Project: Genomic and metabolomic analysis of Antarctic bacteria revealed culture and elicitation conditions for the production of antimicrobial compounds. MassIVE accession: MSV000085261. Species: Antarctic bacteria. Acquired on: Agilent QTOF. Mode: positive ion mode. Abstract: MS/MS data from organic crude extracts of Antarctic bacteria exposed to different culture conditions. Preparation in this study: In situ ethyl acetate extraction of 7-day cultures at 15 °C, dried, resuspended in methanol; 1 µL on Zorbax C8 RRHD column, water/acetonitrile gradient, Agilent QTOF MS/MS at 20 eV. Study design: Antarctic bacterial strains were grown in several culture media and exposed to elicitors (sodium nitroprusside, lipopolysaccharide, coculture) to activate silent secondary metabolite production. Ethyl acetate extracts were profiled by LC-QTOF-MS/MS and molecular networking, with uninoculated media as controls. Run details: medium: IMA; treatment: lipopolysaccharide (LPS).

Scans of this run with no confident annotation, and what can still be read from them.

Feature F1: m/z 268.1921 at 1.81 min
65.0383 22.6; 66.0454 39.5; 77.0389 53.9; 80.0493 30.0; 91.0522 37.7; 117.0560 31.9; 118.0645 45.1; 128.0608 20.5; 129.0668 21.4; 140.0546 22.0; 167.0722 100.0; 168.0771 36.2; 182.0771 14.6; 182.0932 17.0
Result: Small ions: 77.0389 C6H5+.

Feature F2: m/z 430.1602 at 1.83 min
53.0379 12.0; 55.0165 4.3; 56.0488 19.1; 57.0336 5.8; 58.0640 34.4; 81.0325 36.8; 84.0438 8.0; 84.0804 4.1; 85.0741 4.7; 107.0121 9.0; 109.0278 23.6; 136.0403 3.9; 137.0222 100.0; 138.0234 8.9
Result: Small ions: 58.0640 C3H8N+, 57.0336 C3H5O+, 56.0488 C3H6N+.

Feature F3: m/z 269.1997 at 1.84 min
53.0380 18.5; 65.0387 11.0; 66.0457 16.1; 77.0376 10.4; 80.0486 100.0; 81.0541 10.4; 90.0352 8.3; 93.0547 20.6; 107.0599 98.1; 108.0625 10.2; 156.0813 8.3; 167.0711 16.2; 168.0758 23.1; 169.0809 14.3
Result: [M+H]+ of C18H24N2, probably 6PPD, CC(C)CC(C)Nc1ccc(Nc2ccccc2)cc1. Class: Organonitrogen compounds.
Peak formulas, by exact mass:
  53.0380 C4H5+
  65.0387 C5H5+
  77.0376 C6H5+ phenyl
  80.0486 C5H6N+
  107.0599 C6H7N2+
  156.0813 C11H10N+
Ranked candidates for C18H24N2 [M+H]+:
  6PPD, CC(C)CC(C)Nc1ccc(Nc2ccccc2)cc1 87%
  4-N-hexan-2-yl-1-N-phenylbenzene-1,4-diamine, CCCCC(C)Nc1ccc(Nc2ccccc2)cc1 4%
  not listed 9%

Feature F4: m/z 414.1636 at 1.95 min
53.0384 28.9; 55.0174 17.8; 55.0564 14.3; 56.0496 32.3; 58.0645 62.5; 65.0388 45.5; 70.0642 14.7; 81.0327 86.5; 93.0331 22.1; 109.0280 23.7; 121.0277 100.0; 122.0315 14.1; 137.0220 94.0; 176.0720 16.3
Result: Tentative formulas, best first: C21H24N3O6+ 0.22. Small ions: 70.0642 C4H8N+, 65.0388 C5H5+, 58.0645 C3H8N+, 56.0496 C3H6N+, 55.0174 C3H3O+.

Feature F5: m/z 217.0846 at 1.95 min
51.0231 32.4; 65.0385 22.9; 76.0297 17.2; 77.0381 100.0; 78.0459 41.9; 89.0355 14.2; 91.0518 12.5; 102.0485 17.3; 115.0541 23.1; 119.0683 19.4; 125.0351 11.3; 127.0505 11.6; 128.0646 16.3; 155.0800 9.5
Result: Ion C13H13O3+, likely [M+H]+ of C13H12O3; structure open.
Peak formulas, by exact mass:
  51.0231 C4H3+
  65.0385 C5H5+
  77.0381 C6H5+
  115.0541 C9H7+
Ranked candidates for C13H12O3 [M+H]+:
  2-(naphthalen-2-yloxy)propanoic acid, CC(Oc1ccc2ccccc2c1)C(=O)O 19%
  3-naphthalen-1-yloxypropanoic acid, O=C(O)CCOc1cccc2ccccc12 4%
  not listed 77%

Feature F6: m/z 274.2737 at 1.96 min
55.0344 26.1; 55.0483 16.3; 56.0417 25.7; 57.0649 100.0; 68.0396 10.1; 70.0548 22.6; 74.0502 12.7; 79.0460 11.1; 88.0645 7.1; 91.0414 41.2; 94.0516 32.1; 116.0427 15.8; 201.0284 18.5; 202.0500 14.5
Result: The ion is C16H36NO2+. This scan alone may not settle the call. Much of the strong signal is not assigned to this ion.

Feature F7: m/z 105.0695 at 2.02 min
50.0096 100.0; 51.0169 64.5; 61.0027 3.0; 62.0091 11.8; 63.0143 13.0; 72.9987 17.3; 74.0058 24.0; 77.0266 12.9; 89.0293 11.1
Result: The ion is C8H9+. Much of the strong signal is not assigned to this ion.

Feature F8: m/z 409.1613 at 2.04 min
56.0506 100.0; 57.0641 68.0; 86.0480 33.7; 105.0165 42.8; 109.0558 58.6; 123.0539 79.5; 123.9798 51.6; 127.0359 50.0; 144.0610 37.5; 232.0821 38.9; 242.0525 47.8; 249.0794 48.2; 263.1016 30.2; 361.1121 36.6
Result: Losses from the precursor: C6H10O4 to 263.1016. Small ions: 105.0165 C3H5O4+, 56.0506 C3H6N+.

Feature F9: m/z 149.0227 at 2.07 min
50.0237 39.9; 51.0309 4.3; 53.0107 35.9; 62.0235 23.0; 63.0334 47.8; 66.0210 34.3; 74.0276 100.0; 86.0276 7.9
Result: Best ion formula, uncertain: C8H5O3+. Much of the strong signal is not assigned to this ion.

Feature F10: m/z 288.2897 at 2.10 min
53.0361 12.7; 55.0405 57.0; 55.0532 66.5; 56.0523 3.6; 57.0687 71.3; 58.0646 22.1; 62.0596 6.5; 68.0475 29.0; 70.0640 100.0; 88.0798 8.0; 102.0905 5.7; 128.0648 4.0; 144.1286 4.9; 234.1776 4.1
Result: Best ion formula, uncertain: C17H38NO2+.
Peak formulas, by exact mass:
  55.0532 C4H7+
  57.0687 C4H9+
  58.0646 C3H8N+
  62.0596 C2H8NO+
  70.0640 C4H8N+
  102.0905 C5H12NO+
Ranked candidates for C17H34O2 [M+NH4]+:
  Isopropyl myristate, CCCCCCCCCCCCCC(=O)OC(C)C 14%
  Ethyl pentadecanoate, CCCCCCCCCCCCCCC(=O)OCC 5%
  Nonyl octanoate, CCCCCCCCCOC(=O)CCCCCCC 4%
  not listed 77%

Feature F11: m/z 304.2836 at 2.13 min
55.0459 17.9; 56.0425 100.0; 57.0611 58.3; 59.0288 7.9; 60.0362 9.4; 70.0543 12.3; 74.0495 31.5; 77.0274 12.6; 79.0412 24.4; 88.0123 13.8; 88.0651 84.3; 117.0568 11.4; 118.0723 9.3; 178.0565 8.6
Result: Best ion formula, uncertain: C17H38NO3+. This ion alone may not settle the call. Much of the strong signal is not assigned to this ion.

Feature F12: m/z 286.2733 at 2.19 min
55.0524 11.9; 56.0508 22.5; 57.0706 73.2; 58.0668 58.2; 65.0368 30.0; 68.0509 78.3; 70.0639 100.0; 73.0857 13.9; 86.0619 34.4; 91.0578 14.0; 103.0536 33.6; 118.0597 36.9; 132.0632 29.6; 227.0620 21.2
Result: Ion C17H36NO2+, likely [M+H]+ of C17H35NO2; structure open.
Peak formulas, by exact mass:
  55.0524 C4H7+
  56.0508 C3H6N+
  57.0706 C4H9+
  65.0368 C5H5+
  68.0509 C4H6N+
  70.0639 C4H8N+

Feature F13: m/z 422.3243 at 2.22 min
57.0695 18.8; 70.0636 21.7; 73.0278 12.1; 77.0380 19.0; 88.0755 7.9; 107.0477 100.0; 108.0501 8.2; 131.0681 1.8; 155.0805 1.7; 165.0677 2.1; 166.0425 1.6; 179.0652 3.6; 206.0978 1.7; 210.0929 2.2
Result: Small ions: 88.0755 C4H10NO+, 73.0278 C3H5O2+, 70.0636 C4H8N+, 57.0695 C4H9+.

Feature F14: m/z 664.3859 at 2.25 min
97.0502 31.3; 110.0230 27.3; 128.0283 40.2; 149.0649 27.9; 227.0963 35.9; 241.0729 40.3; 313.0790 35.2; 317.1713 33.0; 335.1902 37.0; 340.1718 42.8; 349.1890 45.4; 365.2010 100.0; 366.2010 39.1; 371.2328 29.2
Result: Best ion formula, uncertain: C31H55N5NaO9+. This ion alone may not settle the call.
Peak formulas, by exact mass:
  110.0230 C5H4NO2+
  227.0963 C5H15N4O6+

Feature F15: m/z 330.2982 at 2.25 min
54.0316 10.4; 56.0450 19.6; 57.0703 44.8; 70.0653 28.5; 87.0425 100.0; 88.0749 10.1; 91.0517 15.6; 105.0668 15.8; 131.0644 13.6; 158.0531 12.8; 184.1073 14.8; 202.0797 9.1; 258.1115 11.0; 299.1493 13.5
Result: Best ion formula, uncertain: C19H40NO3+.
Peak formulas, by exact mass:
  57.0703 C4H9+
  87.0425 C4H7O2+

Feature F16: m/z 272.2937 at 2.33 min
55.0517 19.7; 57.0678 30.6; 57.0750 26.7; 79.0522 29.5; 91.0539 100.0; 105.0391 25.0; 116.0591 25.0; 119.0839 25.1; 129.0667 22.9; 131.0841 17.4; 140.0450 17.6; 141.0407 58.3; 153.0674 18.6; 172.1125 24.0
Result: Best ion formula, uncertain: C17H38NO+. This scan alone may not settle the call. Much of the strong signal is not assigned to this ion.

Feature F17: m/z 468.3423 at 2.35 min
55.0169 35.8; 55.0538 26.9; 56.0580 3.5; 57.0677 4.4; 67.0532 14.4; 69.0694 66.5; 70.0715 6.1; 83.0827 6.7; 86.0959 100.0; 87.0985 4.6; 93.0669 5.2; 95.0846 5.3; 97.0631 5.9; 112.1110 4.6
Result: Tentative formulas, best first: C25H46N3O5+ 0.18; C30H46NO3+ 0.16. Small ions: 86.0959 C5H12N+, 69.0694 C5H9+, 55.0538 C4H7+, 55.0169 C3H3O+.

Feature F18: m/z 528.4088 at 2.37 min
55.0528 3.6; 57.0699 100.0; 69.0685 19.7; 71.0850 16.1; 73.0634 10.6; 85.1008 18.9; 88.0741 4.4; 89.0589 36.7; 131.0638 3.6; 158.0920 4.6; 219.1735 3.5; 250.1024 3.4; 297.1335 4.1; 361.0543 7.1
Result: [M+NH4]+ of C26H54O9; a weak lead is CCCCCCCCCCOCCOCCOCCOCCOCCOCCOCCOCCO or something close to it. Class: Organooxygen compounds.
Peak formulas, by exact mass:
  57.0699 C4H9+
  69.0685 C5H9+
  71.0850 C5H11+
  73.0634 C4H9O+
  85.1008 C6H13+
  89.0589 C4H9O2+
Ranked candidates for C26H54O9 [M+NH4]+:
  CCCCCCCCCCOCCOCCOCCOCCOCCOCCOCCOCCO 61%
  not listed 39%

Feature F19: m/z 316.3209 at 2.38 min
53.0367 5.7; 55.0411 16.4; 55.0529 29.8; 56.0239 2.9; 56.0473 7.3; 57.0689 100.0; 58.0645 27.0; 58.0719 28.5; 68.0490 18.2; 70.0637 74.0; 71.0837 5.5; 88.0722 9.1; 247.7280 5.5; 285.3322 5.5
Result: [M+H]+ of C19H41NO2; a weak lead is 2-[2-hydroxyethyl(pentadecyl)amino]ethanol, CCCCCCCCCCCCCCCN(CCO)CCO or something close to it. Class: Organonitrogen compounds.
Peak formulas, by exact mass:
  55.0529 C4H7+
  57.0689 C4H9+
  58.0645 C3H8N+
  68.0490 C4H6N+
  70.0637 C4H8N+
  71.0837 C5H11+
Ranked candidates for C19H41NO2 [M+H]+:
  2-[2-hydroxyethyl(pentadecyl)amino]ethanol, CCCCCCCCCCCCCCCN(CCO)CCO 55%
  not listed 45%

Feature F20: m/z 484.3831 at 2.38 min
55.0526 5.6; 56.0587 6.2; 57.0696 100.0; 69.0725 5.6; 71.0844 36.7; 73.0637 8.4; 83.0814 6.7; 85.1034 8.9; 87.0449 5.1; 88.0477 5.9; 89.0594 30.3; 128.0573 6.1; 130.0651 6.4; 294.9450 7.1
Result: Ion C24H54NO8+, likely [M+NH4]+ of C24H50O8; structure open. Class: Organooxygen compounds.
Peak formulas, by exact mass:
  55.0526 C4H7+
  57.0696 C4H9+
  71.0844 C5H11+
  73.0637 C4H9O+
  87.0449 C4H7O2+
  89.0594 C4H9O2+
Ranked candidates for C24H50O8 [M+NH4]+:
  CCCCCCCCCCOCCOCCOCCOCCOCCOCCOCCO 50%
  CC(C)CCCCCCCOCCOCCOCCOCCOCCOCCOCCO 5%
  CCCCCCCCOCCOCCOCCOCCOCCOCCOCCOCC 4%
  not listed 41%

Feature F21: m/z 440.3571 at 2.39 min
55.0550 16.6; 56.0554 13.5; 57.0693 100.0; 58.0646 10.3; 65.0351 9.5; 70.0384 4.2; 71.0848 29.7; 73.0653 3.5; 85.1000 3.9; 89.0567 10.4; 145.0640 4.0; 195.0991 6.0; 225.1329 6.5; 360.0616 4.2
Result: Ion C22H50NO7+, likely [M+NH4]+ of C22H46O7; structure open. Class: Organooxygen compounds.
Peak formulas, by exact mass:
  55.0550 C4H7+
  57.0693 C4H9+
  71.0848 C5H11+
  145.0640 C10H9O+
  195.0991 C11H15O3+
  225.1329 C9H21O6+
Ranked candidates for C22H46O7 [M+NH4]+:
  CCCCCCCCCCOCCOCCOCCOCCOCCOCCO 50%
  not listed 50%

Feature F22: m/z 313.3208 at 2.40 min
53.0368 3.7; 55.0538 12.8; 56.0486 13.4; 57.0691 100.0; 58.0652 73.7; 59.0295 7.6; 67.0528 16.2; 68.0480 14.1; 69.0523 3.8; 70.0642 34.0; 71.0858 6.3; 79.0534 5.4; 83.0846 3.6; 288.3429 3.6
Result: Best ion formula, uncertain: C19H41N2O+.
Peak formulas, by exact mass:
  55.0538 C4H7+
  56.0486 C3H6N+
  57.0691 C4H9+
  58.0652 C3H8N+
  67.0528 C5H7+
  68.0480 C4H6N+
  70.0642 C4H8N+
  71.0858 C5H11+
  79.0534 C6H7+
Ranked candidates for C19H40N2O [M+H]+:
  N-[(dimethylamino)methyl]hexadecanamide, CCCCCCCCCCCCCCCC(=O)NCN(C)C 7%
  N-[3-(dimethylamino)propyl]tetradecanamide, CCCCCCCCCCCCCC(=O)NCCCN(C)C 5%
  not listed 88%

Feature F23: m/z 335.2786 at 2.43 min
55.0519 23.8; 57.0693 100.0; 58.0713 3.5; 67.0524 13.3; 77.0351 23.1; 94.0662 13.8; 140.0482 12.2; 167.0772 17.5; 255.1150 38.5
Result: The ion is C18H39O5+. This scan alone may not settle the call.

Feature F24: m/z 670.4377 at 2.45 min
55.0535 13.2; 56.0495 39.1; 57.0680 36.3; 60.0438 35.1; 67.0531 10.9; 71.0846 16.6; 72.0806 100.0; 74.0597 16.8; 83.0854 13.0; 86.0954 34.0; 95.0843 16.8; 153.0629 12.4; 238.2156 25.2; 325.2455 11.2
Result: [M+H]+ of C33H59N5O9; a weak lead is Stephensiolide I, CCCCCCCCCCCC(=O)NC1C(=O)NC(CO)C(=O)NC(CO)C(=O)NC(C(C)C)C(=O)NC(C(C)CC)C(=O)OC1C or something close to it. Class: Peptidomimetics.
Peak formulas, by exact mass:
  55.0535 C4H7+
  56.0495 C3H6N+
  60.0438 C2H6NO+
  67.0531 C5H7+
  71.0846 C5H11+
  72.0806 C4H10N+
  74.0597 C3H8NO+
  83.0854 C6H11+
  86.0954 C5H12N+
  95.0843 C7H11+
  238.2156 C15H28NO+
Ranked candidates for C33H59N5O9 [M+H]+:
  Stephensiolide I, CCCCCCCCCCCC(=O)NC1C(=O)NC(CO)C(=O)NC(CO)C(=O)NC(C(C)C)C(=O)NC(C(C)CC)C(=O)OC1C 37%
  not listed 63%

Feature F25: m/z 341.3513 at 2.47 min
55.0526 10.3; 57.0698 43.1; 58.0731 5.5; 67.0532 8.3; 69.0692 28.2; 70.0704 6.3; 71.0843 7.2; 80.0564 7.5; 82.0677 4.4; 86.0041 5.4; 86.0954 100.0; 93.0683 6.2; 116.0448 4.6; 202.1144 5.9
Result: Ion C21H45N2O+, likely [M+H]+ of C21H44N2O; structure open.
Peak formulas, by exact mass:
  55.0526 C4H7+
  57.0698 C4H9+
  67.0532 C5H7+
  69.0692 C5H9+
  71.0843 C5H11+
  86.0954 C5H12N+
  93.0683 C7H9+

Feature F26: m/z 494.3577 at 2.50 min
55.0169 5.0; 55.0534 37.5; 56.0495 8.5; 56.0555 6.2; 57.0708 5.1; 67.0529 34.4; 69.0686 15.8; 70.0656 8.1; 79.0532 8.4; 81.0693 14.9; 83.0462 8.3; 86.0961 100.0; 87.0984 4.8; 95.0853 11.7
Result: Tentative formulas, best first: C27H48N3O5+ 0.13. Small ions: 86.0961 C5H12N+, 70.0656 C4H8N+, 69.0686 C5H9+, 57.0708 C4H9+, 56.0495 C3H6N+, 55.0534 C4H7+, 55.0169 C3H3O+.

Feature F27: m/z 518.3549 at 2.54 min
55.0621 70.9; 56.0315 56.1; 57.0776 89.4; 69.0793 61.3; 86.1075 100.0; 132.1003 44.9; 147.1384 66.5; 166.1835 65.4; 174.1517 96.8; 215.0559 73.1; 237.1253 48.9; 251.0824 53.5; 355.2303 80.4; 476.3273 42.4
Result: Small ions: 147.1384 C8H19O2+.

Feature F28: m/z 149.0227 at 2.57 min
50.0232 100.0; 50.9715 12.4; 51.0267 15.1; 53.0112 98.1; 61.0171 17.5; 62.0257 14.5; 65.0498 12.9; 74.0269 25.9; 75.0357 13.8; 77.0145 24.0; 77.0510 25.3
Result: Best ion formula, uncertain: C8H5O3+. Much of the strong signal is not assigned to this ion.

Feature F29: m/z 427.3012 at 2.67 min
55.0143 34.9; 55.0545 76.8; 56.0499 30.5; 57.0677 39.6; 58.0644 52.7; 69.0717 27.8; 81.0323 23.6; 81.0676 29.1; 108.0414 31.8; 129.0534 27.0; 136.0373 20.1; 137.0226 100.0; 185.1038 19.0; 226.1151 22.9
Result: Small ions: 58.0644 C3H8N+, 56.0499 C3H6N+, 55.0545 C4H7+.
